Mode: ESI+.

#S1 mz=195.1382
{[81.0706, 199] C6H9+,[93.0704, 195] C7H9+,[95.0862, 367] C7H11+,[107.0859, 223] C8H11+,[109.1019, 137] C8H13+,[121.1014, 328] C9H13+,[135.1171, 417] C10H15+,[145.0285, 370],[149.1329, 243] C11H17+,[163.0390, 139],[177.0549, 999],[177.1277, 169] C12H17O+,[177.1641, 808],[195.1384, 313] C12H19O2+ precursor}
Best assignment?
The ion is C12H19O2+. Observed at 937 s.

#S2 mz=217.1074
{[55.0551, 66] C4H7+,[69.0708, 152] C5H9+,[83.0498, 85] C5H7O+,[83.0862, 45] C6H11+,[85.0653, 23],[89.0603, 186] C4H9O2+,[101.0601, 106] C5H9O2+,[111.0445, 629] C6H7O2+,[111.1171, 150] C8H15+,[129.0547, 113] C6H9O3+,[155.0705, 828] C8H11O3+,[173.0812, 999] C8H13O4+,[199.0967, 115] C10H15O4+,[217.1071, 713] C10H17O5+ precursor}
Which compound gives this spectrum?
[M+H]+ of C10H16O5; best candidate, uncertain: Lactone G (AA-DEG), O=C1CCCCC(=O)OCCOCCO1. Observed at 962 s.
Possible structures (probability): 66% Lactone G (AA-DEG), O=C1CCCCC(=O)OCCOCCO1 as [M+H]+; 7% bis(2-hydroxyethyl) hexanedioate, O=C(CCCCC(=O)OCCO)OCCO as [M+H-H2O]+; 6% 6-[2-(2-hydroxyethoxy)ethoxy]-6-oxohexanoic acid, O=C(O)CCCCC(=O)OCCOCCO as [M+H-H2O]+; 21% other

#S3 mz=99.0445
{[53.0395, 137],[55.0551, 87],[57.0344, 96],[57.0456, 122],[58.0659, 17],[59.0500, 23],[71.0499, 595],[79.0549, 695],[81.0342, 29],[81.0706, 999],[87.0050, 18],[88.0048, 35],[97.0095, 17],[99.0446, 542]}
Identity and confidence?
C5H7O2+; most likely C5H6O2 as [M+H]+. No structure assigned. Observed at 944 s.

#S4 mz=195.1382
{[69.0706, 178] C5H9+,[81.0705, 195] C6H9+,[83.0863, 136] C6H11+,[89.0603, 129],[93.0705, 185] C7H9+,[95.0863, 307] C7H11+,[107.0862, 282] C8H11+,[109.1016, 145] C8H13+,[121.1015, 418] C9H13+,[135.1175, 239] C10H15+,[145.0285, 488],[149.1326, 157] C11H17+,[177.0549, 999],[177.1640, 770]}
What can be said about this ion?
The ion is C12H19O2+. Observed at 953 s.

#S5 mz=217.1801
{[55.0552, 73] C4H7+,[57.0708, 49] C4H9+,[69.0707, 685] C5H9+,[71.0864, 59] C5H11+,[83.0500, 52] C5H7O+,[83.0863, 56] C6H11+,[89.0603, 151],[101.0603, 57] C5H9O2+,[111.0445, 399],[111.1173, 999] C8H15+,[129.0552, 84],[155.0705, 525],[173.0812, 693],[199.0968, 69]}
Annotation?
C12H25O3+; most likely C12H24O3 as [M+H]+. No structure assigned. Observed at 948 s.
Possible structures for C12H24O3 [M+H]+ (probability): 25% CC(C)C(=O)OCC(C)(C)C(O)C(C)C; 5% (1-hydroxy-2,2,4-trimethylpentan-3-yl) 2-methylpropanoate, CC(C)C(=O)OC(C(C)C)C(C)(C)CO; 3% 3-hydroxy-2,4,4-trimethylpentyl 2-methylpropanoate, CC(C)C(=O)OCC(C)C(O)C(C)(C)C; 67% other

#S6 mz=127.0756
{[57.0345, 46] C3H5O+,[57.0709, 33],[67.0551, 236] C5H7+,[69.0707, 281] C5H9+,[71.0501, 115] C4H7O+,[79.0548, 61] C6H7+,[81.0706, 304] C6H9+,[83.0501, 35],[85.0655, 76] C5H9O+,[87.0451, 29],[109.0651, 112] C7H9O+,[109.1016, 999],[110.1047, 39],[127.0756, 88] C7H11O2+ precursor}
Identity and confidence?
C7H11O2+; most likely C7H10O2 as [M+H]+. No structure assigned. Observed at 935 s.

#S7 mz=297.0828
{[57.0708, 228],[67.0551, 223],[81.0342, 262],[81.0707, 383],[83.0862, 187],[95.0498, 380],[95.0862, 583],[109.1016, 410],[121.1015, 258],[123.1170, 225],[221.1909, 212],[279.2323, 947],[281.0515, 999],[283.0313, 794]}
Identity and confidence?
Likely metal adduct ion. A better scan would help confirm this. Observed at 963 s.

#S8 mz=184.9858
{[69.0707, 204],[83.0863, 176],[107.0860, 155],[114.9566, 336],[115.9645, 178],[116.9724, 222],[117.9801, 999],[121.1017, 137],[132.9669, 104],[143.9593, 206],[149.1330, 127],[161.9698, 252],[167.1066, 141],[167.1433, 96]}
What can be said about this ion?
No confident match or formula. Observed at 936 s.

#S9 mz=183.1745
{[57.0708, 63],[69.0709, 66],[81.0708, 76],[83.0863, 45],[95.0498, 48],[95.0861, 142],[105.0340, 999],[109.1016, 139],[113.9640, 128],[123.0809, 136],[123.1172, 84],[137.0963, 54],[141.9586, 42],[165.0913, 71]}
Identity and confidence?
Tentative composition C12H23O+. Much of the strong signal is not assigned to this ion. Observed at 942 s.

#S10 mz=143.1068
{[55.0552, 783] C4H7+,[69.0707, 526] C5H9+,[71.0500, 386] C4H7O+,[79.0549, 181] C6H7+,[83.0499, 243] C5H7O+,[83.0862, 877] C6H11+,[85.0655, 759] C5H9O+,[97.0654, 571] C6H9O+,[97.1017, 999] C7H13+,[107.0859, 286] C8H11+,[125.0599, 287],[125.0712, 190],[125.0964, 640] C8H13O+,[143.1069, 329] C8H15O2+ precursor}
What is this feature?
C8H15O2+; most likely C8H14O2 as [M+H]+. No structure assigned. Observed at 957 s.

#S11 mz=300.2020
{[57.0708, 35],[81.0706, 117] C6H9+,[83.0864, 66] C6H11+,[89.0604, 999] C4H9O2+ (*CCOCCO),[93.0704, 29],[95.0861, 129] C7H11+,[97.1021, 30],[109.1016, 69] C8H13+,[121.1017, 34],[133.0861, 567] C6H13O3+ (*CCOCCOCCO),[135.1167, 31],[177.1125, 139],[283.1751, 127] C12H27O7+,[283.2637, 69]}
What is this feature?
[M+NH4]+ of C12H26O7, probably Hexaethylene glycol, OCCOCCOCCOCCOCCOCCO. Likely class: Organooxygen compounds. Observed at 958 s.
Possible structures for C12H26O7 [M+NH4]+ (probability): 90% Hexaethylene glycol, OCCOCCOCCOCCOCCOCCO; 10% other

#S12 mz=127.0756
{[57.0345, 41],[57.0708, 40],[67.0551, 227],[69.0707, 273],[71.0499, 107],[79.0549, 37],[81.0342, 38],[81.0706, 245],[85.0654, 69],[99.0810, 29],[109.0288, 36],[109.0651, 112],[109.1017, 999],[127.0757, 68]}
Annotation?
C7H11O2+; most likely C7H10O2 as [M+H]+. No structure assigned. Much of the strong signal is not assigned to this ion. Observed at 951 s.

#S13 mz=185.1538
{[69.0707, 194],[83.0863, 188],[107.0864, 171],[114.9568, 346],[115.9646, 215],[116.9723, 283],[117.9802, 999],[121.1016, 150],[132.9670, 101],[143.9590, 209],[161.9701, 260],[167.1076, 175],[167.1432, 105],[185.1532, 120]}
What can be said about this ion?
C11H21O2+; most likely C11H20O2 as [M+H]+. No structure assigned. Much of the strong signal is not assigned to this ion. Observed at 962 s.

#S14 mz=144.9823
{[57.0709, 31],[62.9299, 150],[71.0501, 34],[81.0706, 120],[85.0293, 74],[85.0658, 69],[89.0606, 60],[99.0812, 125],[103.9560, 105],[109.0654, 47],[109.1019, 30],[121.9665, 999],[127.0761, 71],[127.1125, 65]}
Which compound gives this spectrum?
Not annotated. Observed at 959 s.

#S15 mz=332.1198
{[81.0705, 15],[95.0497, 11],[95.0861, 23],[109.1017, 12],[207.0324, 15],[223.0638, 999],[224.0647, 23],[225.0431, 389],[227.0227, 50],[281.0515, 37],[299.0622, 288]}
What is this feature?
Likely siloxane background ion. Observed at 947 s.

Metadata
Organism or sample type: Mus musculus
Mass spectrometer: Q-Exactive
Preparation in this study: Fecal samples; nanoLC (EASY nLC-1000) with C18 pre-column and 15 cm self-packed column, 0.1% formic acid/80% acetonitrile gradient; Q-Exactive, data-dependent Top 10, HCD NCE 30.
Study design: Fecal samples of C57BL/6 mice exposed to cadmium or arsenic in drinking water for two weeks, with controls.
Sample: method: nanoLC Q-Exactive positive DDA; strain: C57BL/6; material: feces; medium: drinking water; time: 2 weeks exposure
Dataset: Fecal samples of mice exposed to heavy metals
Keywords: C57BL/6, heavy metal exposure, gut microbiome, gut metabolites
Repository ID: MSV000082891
